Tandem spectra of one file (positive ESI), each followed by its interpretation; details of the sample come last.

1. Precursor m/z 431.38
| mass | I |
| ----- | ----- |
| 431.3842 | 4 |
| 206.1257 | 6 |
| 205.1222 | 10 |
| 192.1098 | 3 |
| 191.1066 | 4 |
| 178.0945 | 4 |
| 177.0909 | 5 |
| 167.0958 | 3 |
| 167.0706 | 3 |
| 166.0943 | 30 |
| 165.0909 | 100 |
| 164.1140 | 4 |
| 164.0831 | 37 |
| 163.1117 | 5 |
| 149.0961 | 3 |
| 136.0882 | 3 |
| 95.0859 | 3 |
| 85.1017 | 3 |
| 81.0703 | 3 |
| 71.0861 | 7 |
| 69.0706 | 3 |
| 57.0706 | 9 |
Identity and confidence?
Low-mass fragments fit 163.1117 C11H15O+, 71.0861 C5H11+. Eluted at 9.9 min.

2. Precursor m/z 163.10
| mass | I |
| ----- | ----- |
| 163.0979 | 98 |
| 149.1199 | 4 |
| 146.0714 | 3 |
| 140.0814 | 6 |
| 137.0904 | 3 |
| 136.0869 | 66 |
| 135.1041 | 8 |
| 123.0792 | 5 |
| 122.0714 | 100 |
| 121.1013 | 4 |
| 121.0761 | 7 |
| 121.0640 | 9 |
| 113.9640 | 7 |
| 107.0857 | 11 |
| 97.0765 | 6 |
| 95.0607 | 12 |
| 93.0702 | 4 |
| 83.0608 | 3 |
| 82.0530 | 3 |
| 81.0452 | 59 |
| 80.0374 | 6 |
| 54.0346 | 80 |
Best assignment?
Low-mass fragments fit 107.0857 C8H11+, 95.0607 C5H7N2+, 81.0452 C4H5N2+. Eluted at 9.9 min.

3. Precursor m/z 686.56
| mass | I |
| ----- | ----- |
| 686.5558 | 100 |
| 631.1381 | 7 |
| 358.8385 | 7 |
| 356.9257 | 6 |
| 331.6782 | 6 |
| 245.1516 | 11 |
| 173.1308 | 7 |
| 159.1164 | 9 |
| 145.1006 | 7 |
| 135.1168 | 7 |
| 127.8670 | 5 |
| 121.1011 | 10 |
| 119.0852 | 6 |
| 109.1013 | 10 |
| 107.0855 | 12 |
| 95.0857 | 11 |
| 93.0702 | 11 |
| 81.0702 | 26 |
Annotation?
Low-mass fragments fit 109.1013 C8H13+, 107.0855 C8H11+, 95.0857 C7H11+, 93.0702 C7H9+, 81.0702 C6H9+. Eluted at 9.9 min.

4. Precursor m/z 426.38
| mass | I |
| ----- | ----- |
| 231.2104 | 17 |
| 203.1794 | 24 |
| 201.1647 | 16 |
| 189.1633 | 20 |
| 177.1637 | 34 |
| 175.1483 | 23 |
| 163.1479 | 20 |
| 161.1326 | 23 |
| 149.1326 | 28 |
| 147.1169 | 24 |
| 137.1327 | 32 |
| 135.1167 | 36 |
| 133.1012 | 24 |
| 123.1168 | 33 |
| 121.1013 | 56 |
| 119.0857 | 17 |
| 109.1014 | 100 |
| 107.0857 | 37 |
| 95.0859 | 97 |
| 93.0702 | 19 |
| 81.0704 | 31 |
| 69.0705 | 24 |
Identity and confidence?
Low-mass fragments fit 137.1327 C10H17+, 123.1168 C9H15+, 109.1014 C8H13+, 107.0857 C8H11+, 95.0859 C7H11+. Eluted at 9.9 min.

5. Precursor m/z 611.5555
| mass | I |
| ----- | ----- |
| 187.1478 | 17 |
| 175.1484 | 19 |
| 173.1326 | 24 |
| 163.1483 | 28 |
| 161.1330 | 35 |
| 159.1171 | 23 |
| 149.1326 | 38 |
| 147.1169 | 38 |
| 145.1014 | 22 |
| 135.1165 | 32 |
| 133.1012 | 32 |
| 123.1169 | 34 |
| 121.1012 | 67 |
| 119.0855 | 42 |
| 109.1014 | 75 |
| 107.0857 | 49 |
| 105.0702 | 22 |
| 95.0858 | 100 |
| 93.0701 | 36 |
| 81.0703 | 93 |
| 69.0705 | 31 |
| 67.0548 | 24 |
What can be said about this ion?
Low-mass fragments fit 119.0855 C9H11+, 109.1014 C8H13+, 107.0857 C8H11+, 95.0858 C7H11+, 81.0703 C6H9+. Eluted at 9.9 min.

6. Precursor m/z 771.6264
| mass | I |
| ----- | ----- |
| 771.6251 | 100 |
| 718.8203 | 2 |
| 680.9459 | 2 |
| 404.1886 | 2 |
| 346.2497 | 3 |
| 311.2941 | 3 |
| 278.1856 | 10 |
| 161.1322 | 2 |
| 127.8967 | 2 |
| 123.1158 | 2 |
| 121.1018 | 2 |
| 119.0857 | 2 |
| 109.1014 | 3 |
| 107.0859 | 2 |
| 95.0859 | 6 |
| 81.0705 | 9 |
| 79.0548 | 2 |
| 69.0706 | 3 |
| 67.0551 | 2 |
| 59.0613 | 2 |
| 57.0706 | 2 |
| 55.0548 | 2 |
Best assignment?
Low-mass fragments fit 119.0857 C9H11+, 109.1014 C8H13+, 95.0859 C7H11+, 81.0705 C6H9+, 79.0548 C6H7+. Eluted at 9.9 min.

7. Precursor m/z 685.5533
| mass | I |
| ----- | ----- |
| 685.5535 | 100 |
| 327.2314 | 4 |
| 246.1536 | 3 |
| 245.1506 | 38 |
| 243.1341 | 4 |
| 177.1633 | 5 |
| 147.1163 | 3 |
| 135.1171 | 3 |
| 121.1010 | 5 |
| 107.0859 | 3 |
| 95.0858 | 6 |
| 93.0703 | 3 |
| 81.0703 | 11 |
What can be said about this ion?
Low-mass fragments fit 107.0859 C8H11+, 95.0858 C7H11+, 93.0703 C7H9+, 81.0703 C6H9+. Eluted at 9.9 min.

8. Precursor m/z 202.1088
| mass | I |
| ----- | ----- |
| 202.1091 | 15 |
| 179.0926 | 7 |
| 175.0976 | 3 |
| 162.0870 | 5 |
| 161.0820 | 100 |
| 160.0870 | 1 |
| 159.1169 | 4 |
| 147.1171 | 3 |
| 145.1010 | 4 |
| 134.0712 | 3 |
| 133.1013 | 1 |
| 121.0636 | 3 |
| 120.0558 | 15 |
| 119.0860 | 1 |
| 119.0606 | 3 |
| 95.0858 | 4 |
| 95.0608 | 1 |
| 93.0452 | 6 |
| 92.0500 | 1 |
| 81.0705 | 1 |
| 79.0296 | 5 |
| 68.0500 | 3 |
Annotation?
Low-mass fragments fit 161.0820 C8H9N4+, 120.0558 C6H6N3+, 93.0452 C5H5N2+, 79.0296 C4H3N2+. Eluted at 9.9 min.

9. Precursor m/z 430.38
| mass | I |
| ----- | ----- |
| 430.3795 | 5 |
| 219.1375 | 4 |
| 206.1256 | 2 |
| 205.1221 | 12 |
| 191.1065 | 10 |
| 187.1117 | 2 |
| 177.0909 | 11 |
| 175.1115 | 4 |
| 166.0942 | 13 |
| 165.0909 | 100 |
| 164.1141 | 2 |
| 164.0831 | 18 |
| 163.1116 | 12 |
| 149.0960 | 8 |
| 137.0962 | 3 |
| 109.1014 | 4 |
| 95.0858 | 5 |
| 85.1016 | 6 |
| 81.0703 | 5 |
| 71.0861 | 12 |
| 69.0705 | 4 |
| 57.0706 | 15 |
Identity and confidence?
Low-mass fragments fit 163.1116 C11H15O+, 149.0960 C10H13O+, 85.1016 C6H13+, 71.0861 C5H11+, 57.0706 C4H9+. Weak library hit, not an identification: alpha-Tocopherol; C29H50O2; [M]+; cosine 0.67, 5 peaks. Eluted at 9.9 min.

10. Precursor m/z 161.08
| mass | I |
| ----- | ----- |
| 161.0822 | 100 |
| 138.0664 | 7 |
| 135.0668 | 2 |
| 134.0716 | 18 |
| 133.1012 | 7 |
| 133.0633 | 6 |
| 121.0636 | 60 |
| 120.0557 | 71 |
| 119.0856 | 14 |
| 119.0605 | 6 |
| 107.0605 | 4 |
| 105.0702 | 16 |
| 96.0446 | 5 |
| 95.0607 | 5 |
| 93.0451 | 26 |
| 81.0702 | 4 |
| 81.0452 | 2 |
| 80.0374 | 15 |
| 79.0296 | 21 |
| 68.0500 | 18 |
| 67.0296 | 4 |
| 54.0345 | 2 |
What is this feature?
Low-mass fragments fit 96.0446 C5H6NO+, 95.0607 C5H7N2+, 93.0451 C5H5N2+, 79.0296 C4H3N2+, 68.0500 C4H6N+. Eluted at 9.9 min.

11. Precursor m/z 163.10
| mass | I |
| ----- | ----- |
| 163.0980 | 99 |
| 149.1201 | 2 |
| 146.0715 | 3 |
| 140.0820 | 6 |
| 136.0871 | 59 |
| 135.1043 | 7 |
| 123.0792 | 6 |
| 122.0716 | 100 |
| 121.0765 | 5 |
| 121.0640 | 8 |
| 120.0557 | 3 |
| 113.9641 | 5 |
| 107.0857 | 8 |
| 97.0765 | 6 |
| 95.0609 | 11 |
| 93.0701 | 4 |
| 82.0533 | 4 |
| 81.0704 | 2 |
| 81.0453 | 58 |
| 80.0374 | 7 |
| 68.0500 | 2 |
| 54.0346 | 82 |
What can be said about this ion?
Low-mass fragments fit 122.0716 C6H8N3+, 121.0765 C7H9N2+, 107.0857 C8H11+, 95.0609 C5H7N2+, 81.0453 C4H5N2+. Eluted at 10.0 min.

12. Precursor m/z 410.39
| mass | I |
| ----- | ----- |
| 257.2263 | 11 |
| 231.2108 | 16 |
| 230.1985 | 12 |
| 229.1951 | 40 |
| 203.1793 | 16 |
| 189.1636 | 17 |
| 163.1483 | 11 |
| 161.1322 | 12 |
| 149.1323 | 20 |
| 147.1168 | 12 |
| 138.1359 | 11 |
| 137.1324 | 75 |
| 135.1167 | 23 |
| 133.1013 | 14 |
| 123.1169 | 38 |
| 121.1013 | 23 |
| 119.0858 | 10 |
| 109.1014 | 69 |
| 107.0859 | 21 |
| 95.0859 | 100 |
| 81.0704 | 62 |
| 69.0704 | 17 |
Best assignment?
Low-mass fragments fit 137.1324 C10H17+, 123.1169 C9H15+, 109.1014 C8H13+, 95.0859 C7H11+, 81.0704 C6H9+. Eluted at 10.0 min.

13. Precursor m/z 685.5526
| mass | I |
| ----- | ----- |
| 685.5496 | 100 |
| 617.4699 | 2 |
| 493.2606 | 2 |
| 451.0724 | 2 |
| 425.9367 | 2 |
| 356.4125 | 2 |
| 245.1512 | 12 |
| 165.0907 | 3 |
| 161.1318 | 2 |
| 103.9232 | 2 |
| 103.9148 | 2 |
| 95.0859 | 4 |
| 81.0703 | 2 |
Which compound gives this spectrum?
Low-mass fragments fit 95.0859 C7H11+, 81.0703 C6H9+. Eluted at 10.0 min.

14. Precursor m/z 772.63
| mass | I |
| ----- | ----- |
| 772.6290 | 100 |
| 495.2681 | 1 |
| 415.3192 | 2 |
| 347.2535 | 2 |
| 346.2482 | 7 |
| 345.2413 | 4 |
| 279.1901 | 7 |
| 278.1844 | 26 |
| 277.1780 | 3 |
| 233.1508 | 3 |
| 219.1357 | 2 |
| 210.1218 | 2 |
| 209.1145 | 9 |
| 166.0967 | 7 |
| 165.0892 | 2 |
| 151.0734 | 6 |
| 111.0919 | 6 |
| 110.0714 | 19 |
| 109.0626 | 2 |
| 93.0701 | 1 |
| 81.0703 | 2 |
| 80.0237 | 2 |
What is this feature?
Low-mass fragments fit 111.0919 C6H11N2+, 110.0714 C5H8N3+, 93.0701 C7H9+, 81.0703 C6H9+. Possible markers: 110.0714 (histidine immonium). Eluted at 10.0 min.

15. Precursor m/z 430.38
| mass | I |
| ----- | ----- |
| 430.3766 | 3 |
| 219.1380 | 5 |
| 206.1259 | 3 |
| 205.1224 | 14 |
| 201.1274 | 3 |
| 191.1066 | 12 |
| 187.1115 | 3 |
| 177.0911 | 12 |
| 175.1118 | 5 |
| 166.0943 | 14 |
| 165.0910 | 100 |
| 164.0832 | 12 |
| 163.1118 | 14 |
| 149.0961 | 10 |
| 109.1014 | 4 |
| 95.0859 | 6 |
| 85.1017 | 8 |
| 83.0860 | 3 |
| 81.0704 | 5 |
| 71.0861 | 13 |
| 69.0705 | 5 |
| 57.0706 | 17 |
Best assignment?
Low-mass fragments fit 163.1118 C11H15O+, 149.0961 C10H13O+, 95.0859 C7H11+, 85.1017 C6H13+, 71.0861 C5H11+. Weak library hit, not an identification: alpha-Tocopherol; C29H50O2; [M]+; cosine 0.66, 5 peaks. Eluted at 10.0 min.

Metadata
Organism or sample type: Euphorbiaceae
MS platform: Q-Exactive Plus
Preparation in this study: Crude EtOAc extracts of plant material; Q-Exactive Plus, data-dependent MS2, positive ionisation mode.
Material: plant crude extract
Setting: New Caledonia
Extract: ethyl acetate
Method: Q-Exactive Plus, ddMS2, positive mode
Project: New Caledonian Euphorbiaceae part1
Accession: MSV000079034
